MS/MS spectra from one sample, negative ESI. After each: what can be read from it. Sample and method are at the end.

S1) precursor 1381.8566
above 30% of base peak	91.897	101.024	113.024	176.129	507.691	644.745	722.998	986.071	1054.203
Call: Ion C69H125N2O25-, likely [M+HCOO]- of C68H124N2O23; structure open. Much of the strong signal is not assigned to this ion. RT = 1181 s Collision energy 30.

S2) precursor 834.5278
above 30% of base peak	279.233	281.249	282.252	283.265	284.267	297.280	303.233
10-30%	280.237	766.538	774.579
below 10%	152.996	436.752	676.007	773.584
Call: Tentatively the lipid PS 40:6 (C46H78NO10P, [M-H]-). The call may need more than this one scan. Confidence 0.52. RT = 1166 s Collision energy 30.
Peaks:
m/z 303.233 C20H31O2-
m/z 297.280 C19H37O2-
m/z 283.265 C18H35O2-
m/z 281.249 C18H33O2-
m/z 279.233 C18H31O2-
m/z 152.996 C3H6O5P-

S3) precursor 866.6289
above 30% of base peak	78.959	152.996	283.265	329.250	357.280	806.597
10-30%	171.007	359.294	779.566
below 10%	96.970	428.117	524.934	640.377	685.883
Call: Tentatively the lipid PC O-40:5 (C48H88NO7P, [M+HCOO]-). A better scan would help confirm this. Confidence 0.58. RT = 1162 s Collision energy 30.
Peaks:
m/z 359.294 C24H39O2-
m/z 357.280 C24H37O2-
m/z 283.265 C18H35O2-
m/z 171.007 C3H8O6P-
m/z 152.996 C3H6O5P-
m/z 96.970 H2O4P-
m/z 78.959 O3P-

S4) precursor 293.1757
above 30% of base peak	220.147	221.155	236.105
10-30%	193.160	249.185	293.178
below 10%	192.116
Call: [M-H]- of C17H26O4; probably CC(C)(C)C1=CC(O)(CCC(=O)O)C=C(C(C)(C)C)C1=O or a near isomer. Class: Prenol lipids. Confidence 0.83. RT = 1172 s Collision energy 30.
Structure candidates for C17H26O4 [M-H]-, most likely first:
CC(C)(C)C1=CC(O)(CCC(=O)O)C=C(C(C)(C)C)C1=O (0.46)
none of these (0.54)
Peaks:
m/z 293.178 C17H25O4- (precursor)
m/z 249.185 C16H25O2- loss of CO2
m/z 236.105 C13H16O4-•
m/z 221.155 C14H21O2- loss of C3H4O2
m/z 220.147 C14H20O2-•
m/z 193.160 C13H21O-

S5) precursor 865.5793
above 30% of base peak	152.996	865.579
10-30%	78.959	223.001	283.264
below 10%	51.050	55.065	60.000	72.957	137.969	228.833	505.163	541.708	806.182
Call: Best ion formula, uncertain: C45H86O13P-. Class: Glycerophospholipids. Confidence 0.87. RT = 1167 s Collision energy 30.
Peaks:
m/z 865.579 C45H86O13P- (precursor)
m/z 283.264 C18H35O2-
m/z 223.001 C6H8O7P-
m/z 152.996 C3H6O5P-
m/z 78.959 O3P-

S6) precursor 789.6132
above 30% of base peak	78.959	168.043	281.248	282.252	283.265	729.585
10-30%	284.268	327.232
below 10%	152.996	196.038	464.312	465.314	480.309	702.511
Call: Likely the lipid SM 36:1;O2 (C41H83N2O6P, [M+CH3COO]-). Confidence 0.76. The spectrum may be mixed. RT = 1143 s Collision energy 30.
Peaks:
m/z 327.232 C22H31O2-
m/z 281.248 C18H33O2-
m/z 168.043 C4H11NO4P-
m/z 152.996 C3H6O5P-
m/z 78.959 O3P-

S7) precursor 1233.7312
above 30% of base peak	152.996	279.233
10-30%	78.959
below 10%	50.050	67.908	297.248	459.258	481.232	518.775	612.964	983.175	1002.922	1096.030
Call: Ion C67H111O16P2-, likely [M-H]- of C67H112O16P2; structure open. Class: Glycerophospholipids. A better scan would help confirm this. Confidence 0.77. RT = 1148 s Collision energy 30.
Structure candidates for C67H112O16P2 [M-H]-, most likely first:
CCC=CCC=CCC=CCC=CCC=CCC=CCCC(=O)OCC(O)COP(=O)(O)OCC(O)COP(=O)(O)OCC(COC(=O)CCCCCCCC=CCC=CCCCCC)OC(=O)CCCCCCCC=CCC=CCCCCC (0.13)
none of these (0.87)
Peaks:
m/z 481.232 C18H43O10P2-
m/z 279.233 C18H31O2-
m/z 152.996 C3H6O5P-
m/z 78.959 O3P-

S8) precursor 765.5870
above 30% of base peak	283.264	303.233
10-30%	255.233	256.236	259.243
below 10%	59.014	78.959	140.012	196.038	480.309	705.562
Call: Tentatively the lipid PC O-32:0 (C40H82NO7P, [M+HCOO]-). What was isolated is the M+1 isotope of that ion. Confidence 0.70. RT = 1150 s Collision energy 30.

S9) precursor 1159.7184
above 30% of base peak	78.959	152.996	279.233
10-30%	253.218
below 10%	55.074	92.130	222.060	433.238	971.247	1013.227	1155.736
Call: Best ion formula, uncertain: C61H109O16P2-. Class: Glycerophospholipids. Confidence 0.59. RT = 1165 s Collision energy 30.
Structure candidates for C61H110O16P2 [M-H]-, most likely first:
CCCCCC=CCC=CCCCCCCCC(=O)OCC(O)COP(=O)(O)OCC(O)COP(=O)(O)OCC(COC(=O)CCCCCCCC=CCC=CCCCCC)OC(=O)CCCCCCCC=CCCCCCC (0.10)
CCCCCC=CCC=CCCCCCCCC(=O)OCC(O)COP(=O)(O)OCC(O)COP(=O)(O)OCC(COC(=O)CCCCCCCC=CCCCCCC)OC(=O)CCCCCCCC=CCC=CCCCCC (0.06)
CCCCCC=CCC=CCCCCCCCC(=O)OCC(COP(=O)(O)OCC(O)COP(=O)(O)OCC(O)COC(=O)CCCCCCCC=CCCCCCC)OC(=O)CCCCCCCC=CCC=CCCCCC (0.05)
none of these (0.79)
Peaks:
m/z 433.238 C28H33O4-
m/z 279.233 C18H31O2-
m/z 253.218 C16H29O2-
m/z 152.996 C3H6O5P-
m/z 78.959 O3P-

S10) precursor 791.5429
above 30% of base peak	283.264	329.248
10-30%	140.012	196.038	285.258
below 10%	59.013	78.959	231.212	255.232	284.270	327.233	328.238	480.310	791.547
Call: [M-H]- of PE 40:6, C45H78NO8P. What was isolated is the M+1 isotope of that ion. Confidence 0.91. RT = 1174 s Collision energy 30.

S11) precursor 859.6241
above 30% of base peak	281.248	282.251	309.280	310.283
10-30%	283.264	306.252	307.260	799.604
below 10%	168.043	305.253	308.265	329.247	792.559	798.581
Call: Likely the lipid PC 38:2 (C46H88NO8P, [M+HCOO]-). What was isolated is the M+1 isotope of that ion. Confidence 0.82. RT = 1176 s Collision energy 30.

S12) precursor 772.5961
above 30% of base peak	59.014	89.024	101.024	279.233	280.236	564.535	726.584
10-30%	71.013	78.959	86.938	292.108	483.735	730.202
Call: Best ion formula, uncertain: C43H82NO10-. Confidence 0.85. RT = 1147 s Collision energy 30.
Peaks:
m/z 564.535 C36H70NO3-
m/z 279.233 C18H31O2-
m/z 101.024 C4H5O3-
m/z 89.024 C3H5O3-
m/z 71.013 C3H3O2-
m/z 59.014 C2H3O2-

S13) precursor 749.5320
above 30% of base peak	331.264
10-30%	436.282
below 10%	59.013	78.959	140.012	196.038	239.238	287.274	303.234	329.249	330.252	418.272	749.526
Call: [M-H]- of PE O-38:6, C43H76NO7P. What was isolated is the M+1 isotope of that ion. Confidence 0.91. RT = 1161 s Collision energy 30.

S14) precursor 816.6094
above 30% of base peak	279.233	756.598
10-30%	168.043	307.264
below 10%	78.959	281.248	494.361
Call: Ion C45H87NO9P-, likely [M+HCOO]- of C44H86NO7P; structure open. Class: Glycerophospholipids. Confidence 0.95. RT = 1174 s Collision energy 30.
Peaks:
m/z 307.264 C20H35O2-
m/z 281.248 C18H33O2-
m/z 279.233 C18H31O2-
m/z 168.043 C4H11NO4P-
m/z 78.959 O3P-

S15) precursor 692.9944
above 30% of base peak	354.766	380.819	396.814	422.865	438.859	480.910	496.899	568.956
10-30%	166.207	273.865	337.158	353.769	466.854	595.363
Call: Likely inorganic or metal-containing ion. Confidence 0.80. RT = 1166 s Collision energy 30.

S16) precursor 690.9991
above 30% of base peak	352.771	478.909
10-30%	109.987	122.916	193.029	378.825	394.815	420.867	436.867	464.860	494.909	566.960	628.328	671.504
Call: Likely inorganic or metal-containing ion. Confidence 0.80. RT = 1185 s Collision energy 30.

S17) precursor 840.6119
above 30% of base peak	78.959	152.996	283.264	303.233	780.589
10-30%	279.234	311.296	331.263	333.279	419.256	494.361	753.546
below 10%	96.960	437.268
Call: Tentatively the lipid PC O-38:4 (C46H86NO7P, [M+HCOO]-). Confidence 0.59. The spectrum may be mixed. RT = 1158 s Collision energy 30.
Peaks:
m/z 780.589 C45H83NO7P- loss of C2H4O2
m/z 753.546 C46H76NO5P-•
m/z 494.361 C25H53NO6P-
m/z 437.268 C21H42O7P-
m/z 419.256 C21H40O6P-
m/z 333.279 C22H37O2-
m/z 311.296 C20H39O2-
m/z 303.233 C20H31O2-
m/z 283.264 C18H35O2-
m/z 279.234 C18H31O2-
m/z 152.996 C3H6O5P-
m/z 78.959 O3P-

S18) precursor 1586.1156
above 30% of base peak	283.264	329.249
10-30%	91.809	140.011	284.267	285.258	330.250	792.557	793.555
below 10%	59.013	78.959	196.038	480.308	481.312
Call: [2M-H]- of PE 40:5, C45H80NO8P. Another ion of the same compound would help confirm this. Confidence 0.92. RT = 1165 s Collision energy 30.
Peaks:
m/z 285.258 C21H33-
m/z 283.264 C18H35O2-
m/z 196.038 C5H11NO5P-
m/z 140.011 C2H7NO4P-
m/z 78.959 O3P-
m/z 59.013 C2H3O2-

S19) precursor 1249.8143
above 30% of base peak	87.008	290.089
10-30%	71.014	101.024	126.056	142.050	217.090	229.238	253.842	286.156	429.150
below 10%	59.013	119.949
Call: Best ion formula, uncertain: C64H117N2O21-. Class: Sphingolipids. Confidence 0.72. RT = 1166 s Collision energy 30.
Structure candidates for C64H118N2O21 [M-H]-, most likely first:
GM3 d18:1/23:0, CCCCCCCCCCCCCC=CC(O)C(COC1OC(CO)C(OC2OC(CO)C(O)C(OC3(C(=O)O)CC(O)C(NC(C)=O)C(C(O)C(O)CO)O3)C2O)C(O)C1O)NC(=O)CCCCCCCCCCCCCCCCCCCCCC (0.39)
GM3 d20:1/21:0, CCCCCCCCCCCCCCCC=CC(O)C(COC1OC(CO)C(OC2OC(CO)C(O)C(OC3(C(=O)O)CC(O)C(NC(C)=O)C(C(O)C(O)CO)O3)C2O)C(O)C1O)NC(=O)CCCCCCCCCCCCCCCCCCCC (0.19)
none of these (0.42)
Peaks:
m/z 290.089 C11H16NO8-
m/z 286.156 C18H22O3-•
m/z 217.090 C16H11N-•
m/z 126.056 C6H8NO2-
m/z 101.024 C4H5O3-
m/z 87.008 C3H3O3-
m/z 71.014 C3H3O2-
m/z 59.013 C2H3O2-

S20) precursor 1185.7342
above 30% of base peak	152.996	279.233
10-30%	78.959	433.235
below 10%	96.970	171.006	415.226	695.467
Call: Ion C63H111O16P2-, likely [M-H]- of C63H112O16P2; structure open. Class: Glycerophospholipids. Confidence 0.74. RT = 1171 s Collision energy 30.
Structure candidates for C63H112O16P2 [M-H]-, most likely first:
CCCCCC=CCC=CCCCCCCCC(=O)OCC(O)COP(=O)(O)OCC(O)COP(=O)(O)OCC(COC(=O)CCCCCCCC=CCC=CCCCCC)OC(=O)CCCCCCCC=CCC=CCCCCC (0.43)
1,2,2'-trilinoleoyl-,1'-monolysocardiolipin, CCCCCC=CCC=CCCCCCCCC(=O)OCC(COP(=O)(O)OCC(O)COP(=O)(O)OCC(CO)OC(=O)CCCCCCCC=CCC=CCCCCC)OC(=O)CCCCCCCC=CCC=CCCCCC (0.15)
none of these (0.42)
Peaks:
m/z 695.467 C39H68O8P-
m/z 433.235 C21H38O7P-
m/z 415.226 C21H36O6P-
m/z 279.233 C18H31O2-
m/z 171.006 C3H8O6P-
m/z 152.996 C3H6O5P-
m/z 78.959 O3P-

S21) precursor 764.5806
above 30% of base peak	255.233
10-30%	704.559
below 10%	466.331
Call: Ion C41H83NO9P-, likely [M+HCOO]- of C40H82NO7P; structure open. Class: Glycerophospholipids. Confidence 0.98. RT = 1151 s Collision energy 30.
Peaks:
m/z 704.559 C39H79NO7P- loss of C2H4O2
m/z 466.331 C23H49NO6P-
m/z 255.233 C16H31O2-

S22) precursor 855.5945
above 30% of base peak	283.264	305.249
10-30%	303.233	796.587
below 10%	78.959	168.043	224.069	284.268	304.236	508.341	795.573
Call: [M+HCOO]- of PC 38:4, C46H84NO8P. What was isolated is the M+1 isotope of that ion. Confidence 0.91. RT = 1142 s Collision energy 30.

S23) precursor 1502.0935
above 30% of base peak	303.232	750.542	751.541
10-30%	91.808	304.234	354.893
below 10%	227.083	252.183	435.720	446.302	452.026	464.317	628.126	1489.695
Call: The ion is C86H155N2O14P2-. Another ion of the same compound would help confirm this. RT = 1179 s Collision energy 30.

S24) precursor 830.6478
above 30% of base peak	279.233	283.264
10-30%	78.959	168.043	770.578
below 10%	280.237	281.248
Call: [M+HCOO]- of SM 40:2;O2, C45H89N2O6P. What was isolated is the M+1 isotope of that ion. Confidence 0.92. The spectrum may be mixed. RT = 1178 s Collision energy 30.

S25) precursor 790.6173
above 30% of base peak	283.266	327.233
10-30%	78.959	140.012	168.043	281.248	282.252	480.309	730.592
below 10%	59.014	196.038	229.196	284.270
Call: Best ion formula, uncertain: C43H86N2O8P-. What was isolated is the M+1 isotope of that ion. Confidence 0.72. The spectrum may be mixed. RT = 1144 s Collision energy 30.

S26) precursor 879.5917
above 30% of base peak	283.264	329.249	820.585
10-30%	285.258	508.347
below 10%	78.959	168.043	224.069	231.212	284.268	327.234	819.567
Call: Likely the lipid PC 40:6 (C48H84NO8P, [M+HCOO]-). What was isolated is the M+1 isotope of that ion. Confidence 0.84. RT = 1138 s Collision energy 30.

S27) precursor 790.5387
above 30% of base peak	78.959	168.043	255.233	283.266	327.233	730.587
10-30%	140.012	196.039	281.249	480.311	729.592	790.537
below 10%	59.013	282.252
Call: The ion is C45H77NO8P-. Class: Glycerophospholipids. Confidence 0.99. RT = 1151 s Collision energy 30.
Peaks:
m/z 790.537 C45H77NO8P- (precursor)
m/z 480.311 C30H42NO4-
m/z 327.233 C22H31O2-
m/z 281.249 C18H33O2-
m/z 255.233 C16H31O2-
m/z 168.043 C4H11NO4P-
m/z 140.012 C2H7NO4P-
m/z 78.959 O3P-
m/z 59.013 C2H3O2-

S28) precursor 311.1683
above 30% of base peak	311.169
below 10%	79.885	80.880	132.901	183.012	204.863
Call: Best ion formula, uncertain: C17H27O3S-. Confidence 0.64. RT = 1173 s Collision energy 30.
Structure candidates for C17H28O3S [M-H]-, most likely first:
C11-LAS, CCCCCCC(CCCC)c1ccc(S(=O)(=O)O)cc1 (0.30)
4-undecan-3-ylbenzenesulfonic acid, CCCCCCCCC(CC)c1ccc(S(=O)(=O)O)cc1 (0.06)
none of these (0.64)
Peaks:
m/z 311.169 C17H27O3S- (precursor)
m/z 183.012 C8H7O3S-

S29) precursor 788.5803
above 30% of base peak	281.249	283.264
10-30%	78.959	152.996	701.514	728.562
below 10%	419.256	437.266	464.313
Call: Best ion formula, uncertain: C43H83NO9P-. Class: Glycerophospholipids. Confidence 0.82. The spectrum may be mixed. RT = 1141 s Collision energy 30.
Peaks:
m/z 728.562 C41H79NO7P- loss of C2H4O2
m/z 701.514 C39H74O8P- loss of C4H9NO
m/z 464.313 C23H47NO6P-
m/z 437.266 C21H42O7P-
m/z 419.256 C21H40O6P-
m/z 283.264 C18H35O2-
m/z 281.249 C18H33O2-
m/z 152.996 C3H6O5P-
m/z 78.959 O3P-

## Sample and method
Mass spectrometer: Thermo Q Exactive Orbitrap
Sample: method: negative mode; run type: pooled QC; sample source: Heart; chromatography: Reversed phase; Imtakt Cadenza CD-C18 (150 x 2.1mm, 3um); material: Heart; treatment: Control Diet
Data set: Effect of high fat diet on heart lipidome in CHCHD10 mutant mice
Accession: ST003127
